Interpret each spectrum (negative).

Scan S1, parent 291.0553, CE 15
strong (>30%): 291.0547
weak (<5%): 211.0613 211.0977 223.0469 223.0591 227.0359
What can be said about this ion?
Mass differences fit SO3 to 211.0977. Formula candidates: C12H11N4O3S- (score 0.11, explains 72%). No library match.

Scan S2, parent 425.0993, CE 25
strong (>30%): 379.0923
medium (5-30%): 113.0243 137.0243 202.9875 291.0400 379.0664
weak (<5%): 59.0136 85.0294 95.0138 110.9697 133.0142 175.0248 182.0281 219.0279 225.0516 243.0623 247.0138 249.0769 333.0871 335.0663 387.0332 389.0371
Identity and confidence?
Mass differences fit CH2O2 to 379.0923. Small ions: 113.0243 C5H5O3-. Often a marker: 113.0243 (hexuronic acid or hexose fragment); isomers are possible. Formula candidates: C13H21N4O10S- (score 0.19, explains 94%). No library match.

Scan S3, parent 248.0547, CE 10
strong (>30%): 180.0666 [C9H10NO3- loss of CHNaO2] 248.0542 [precursor]
weak (<5%): 112.9854 168.0382 202.9132
Which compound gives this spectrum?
Ion C10H11NNaO5-, likely [M-H+HCOONa]- of C9H11NO3; structure open. This ion alone may not settle the call. (p = 0.84).

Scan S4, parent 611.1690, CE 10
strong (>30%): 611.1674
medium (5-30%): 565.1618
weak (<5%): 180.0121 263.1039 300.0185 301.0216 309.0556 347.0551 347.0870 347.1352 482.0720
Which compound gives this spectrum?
Mass differences fit CH2O2 to 565.1618. Formula candidates: C33H27N2O10- (score 0.39, explains 94%). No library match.

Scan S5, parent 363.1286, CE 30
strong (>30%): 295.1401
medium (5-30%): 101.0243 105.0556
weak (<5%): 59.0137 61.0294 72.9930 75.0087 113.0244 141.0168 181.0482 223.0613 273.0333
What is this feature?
Small ions: 105.0556 C4H9O3-, 101.0243 C4H5O3-. Formula: undetermined. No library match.

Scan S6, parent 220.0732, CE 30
strong (>30%): 119.0614 [C7H7N2-] 140.0797 148.9547
medium (5-30%): 79.9572 80.9651 82.0297 [C4H4NO-] 93.0455 [C5H5N2-] 107.0614 [C6H7N2-] 133.0770 [C8H9N2- loss of C2HNO3] 139.0763 140.0433 148.0768 [C9H10NO- loss of CN2O2] 148.0878 [C8H10N3- loss of C2O3] 174.9183 176.0718 176.0828 [C9H10N3O- loss of CO2] 184.8765 191.0026 192.9288 204.9873
weak (<5%): 121.0768 [C7H9N2- loss of C3HNO3] 192.0060
What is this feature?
Tentative composition C10H10N3O3-. (p = 0.72).

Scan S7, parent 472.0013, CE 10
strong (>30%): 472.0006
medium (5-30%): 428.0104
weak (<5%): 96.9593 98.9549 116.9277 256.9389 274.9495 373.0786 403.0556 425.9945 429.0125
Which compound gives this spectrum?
Mass differences fit CO2 to 428.0104, CH2O2 to 425.9945. Formula: undetermined. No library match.

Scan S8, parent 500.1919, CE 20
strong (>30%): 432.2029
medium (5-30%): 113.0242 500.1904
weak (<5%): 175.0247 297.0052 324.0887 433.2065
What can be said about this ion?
Small ions: 113.0242 C5H5O3-. Formula candidates: C26H30NO9- (score 0.28, explains 93%). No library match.

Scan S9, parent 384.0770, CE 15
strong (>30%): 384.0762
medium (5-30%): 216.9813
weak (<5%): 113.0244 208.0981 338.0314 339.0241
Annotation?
Formula candidates: C16H18NO8S- (score 0.59, explains 85%). If right, neutral C16H19NO8S, [M-H]-. If C16H18NO8S-: main product ions: 338.0314 C14H12NO7S-, 216.9813 C7H5O6S-, 208.0981 C11H14NO3-, 113.0244 C5H5O3-. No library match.

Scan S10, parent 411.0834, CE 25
strong (>30%): 160.0395 [C9H6NO2-] 161.0476 [C9H7NO2-•] 206.0451 [C10H8NO4-] 323.1033 [C18H15N2O4- loss of C2O4] 367.0931 [C19H15N2O6- loss of CO2] 411.0829 [precursor]
medium (5-30%): 113.0234 [C5H5O3-] 162.0555 [C9H8NO2-] 207.0485 266.9185 267.0981 313.0012 324.1061 368.0960 373.0226 375.0225
weak (<5%): 204.0295 [C10H6NO4-] 235.0592 250.0712 342.0882 349.0827 393.0719
Identity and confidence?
Ion C20H15N2O8-, likely [M-H]- of C20H16N2O8; structure open. (p = 0.80).

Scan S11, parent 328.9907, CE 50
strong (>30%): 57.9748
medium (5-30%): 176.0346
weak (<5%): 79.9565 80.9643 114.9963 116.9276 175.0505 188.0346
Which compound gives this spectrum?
Formula candidates: C11H9N2O6S2- (score 0.47, explains 95%). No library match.

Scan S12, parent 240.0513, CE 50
strong (>30%): 59.0131 [C2H3O2-] 80.0499 [C5H6N-]
medium (5-30%): 78.9583 79.9567 84.9600 104.9273 108.0811 [C7H10N-] 112.0759 167.9176 168.8892
weak (<5%): 71.0129 92.0497 96.9591 106.0653 109.0285 110.0238 118.9653 126.9039 150.9147 152.9166 162.8924 166.9097
Best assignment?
Tentative composition C10H10NO6-. (p = 0.84).

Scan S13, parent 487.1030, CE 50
strong (>30%): 182.0271 [C8H8NO2S-]
medium (5-30%): 183.0307
weak (<5%): 59.0127 71.0127 72.9920 75.0076 85.0284 87.0076 96.9590 99.0076 113.0233 140.0164 145.0607 181.0193 197.0011
Identity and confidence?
Ion C19H23N2O11S-, likely [M-H]- of C19H24N2O11S; structure open. (p = 0.88).

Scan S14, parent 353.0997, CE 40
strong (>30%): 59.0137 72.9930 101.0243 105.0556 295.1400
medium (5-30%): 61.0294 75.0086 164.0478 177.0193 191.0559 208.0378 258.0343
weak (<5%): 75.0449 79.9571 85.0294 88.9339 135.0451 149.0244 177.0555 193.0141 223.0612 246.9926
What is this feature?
Small ions: 105.0556 C4H9O3-, 101.0243 C4H5O3-, 75.0086 C2H3O3-, 72.9930 C2HO3-, 61.0294 C2H5O2-, 59.0137 C2H3O2-. Formula: undetermined. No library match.

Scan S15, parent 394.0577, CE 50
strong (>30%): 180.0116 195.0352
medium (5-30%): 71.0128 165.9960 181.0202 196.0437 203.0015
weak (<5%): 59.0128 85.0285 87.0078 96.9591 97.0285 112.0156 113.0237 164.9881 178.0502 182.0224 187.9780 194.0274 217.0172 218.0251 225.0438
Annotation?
Small ions: 71.0128 C3H3O2-. Formula: undetermined. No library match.

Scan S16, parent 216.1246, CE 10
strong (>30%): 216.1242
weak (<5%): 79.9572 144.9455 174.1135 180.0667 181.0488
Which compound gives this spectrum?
Tentative composition C10H18NO4-.

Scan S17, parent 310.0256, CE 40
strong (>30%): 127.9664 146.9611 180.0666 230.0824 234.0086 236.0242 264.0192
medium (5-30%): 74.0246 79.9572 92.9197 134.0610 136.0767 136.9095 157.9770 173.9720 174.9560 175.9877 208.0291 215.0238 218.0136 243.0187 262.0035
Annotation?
Mass differences fit CH2O2 to 264.0192, C2H2O3 to 236.0242. Small ions: 74.0246 C2H4NO2-. Often a marker: 74.0246 (glycinate); isomers are possible. Formula: undetermined. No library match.

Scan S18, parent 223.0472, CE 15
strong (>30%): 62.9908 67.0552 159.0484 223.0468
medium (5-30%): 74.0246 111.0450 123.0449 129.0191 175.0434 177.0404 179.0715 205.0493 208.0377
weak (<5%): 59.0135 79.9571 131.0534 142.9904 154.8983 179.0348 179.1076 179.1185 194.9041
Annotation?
Mass differences fit CH2O2 to 177.0404, CH4S to 175.0434. Small ions: 74.0246 C2H4NO2-, 67.0552 C5H7-. Formula candidates: C8H15O3S2- (score 0.44, explains 63%). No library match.

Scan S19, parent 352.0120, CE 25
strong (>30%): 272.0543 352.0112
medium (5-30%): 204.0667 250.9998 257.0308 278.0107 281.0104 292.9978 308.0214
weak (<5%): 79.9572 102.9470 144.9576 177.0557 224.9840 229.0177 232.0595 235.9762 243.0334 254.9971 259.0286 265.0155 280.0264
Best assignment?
Mass differences fit CO2 to 308.0214, SO3 to 272.0543. Formula: undetermined. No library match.

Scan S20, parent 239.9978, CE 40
strong (>30%): 160.0403 [C9H6NO2- loss of SO3]
weak (<5%): 161.0243
Identity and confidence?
Ion C9H6NO5S-, likely [M-H]- of C9H7NO5S; structure open. (p = 0.92).

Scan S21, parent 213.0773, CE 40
strong (>30%): 123.0815 [C8H11O- loss of C2H2O4] 134.0069
medium (5-30%): 57.9755 79.9573 87.0087 [C3H3O3-] 105.0709 [C8H9-] 133.0487 150.0018 151.0765 [C9H11O2- loss of CH2O3] 169.0870 [C9H13O3- loss of CO2]
weak (<5%): 57.0343 59.0135 69.0344 80.9648 95.0500 97.0655 107.0499 121.0656 132.0453 133.0657 167.0711 184.9962
Best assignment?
Ion C10H13O5-, likely [M-H]- of C10H14O5; structure open. (p = 0.74).

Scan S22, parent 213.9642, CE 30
strong (>30%): 134.0069 [C7H4NS- loss of SO3] 213.9638 [precursor]
medium (5-30%): 150.0018 [C7H4NOS- loss of O2S]
weak (<5%): 59.0136 74.0245 132.0452 134.0608
Which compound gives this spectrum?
Tentatively 2-Benzothiazolesulfonic acid, O=S(=O)(O)c1nc2ccccc2s1 (C7H5NO3S2, [M-H]-). (p = 0.64).
Candidates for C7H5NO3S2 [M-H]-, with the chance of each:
  0.64 2-Benzothiazolesulfonic acid, O=S(=O)(O)c1nc2ccccc2s1
  0.36 not listed

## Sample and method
Species named by the depositors: Homo sapiens
Dataset: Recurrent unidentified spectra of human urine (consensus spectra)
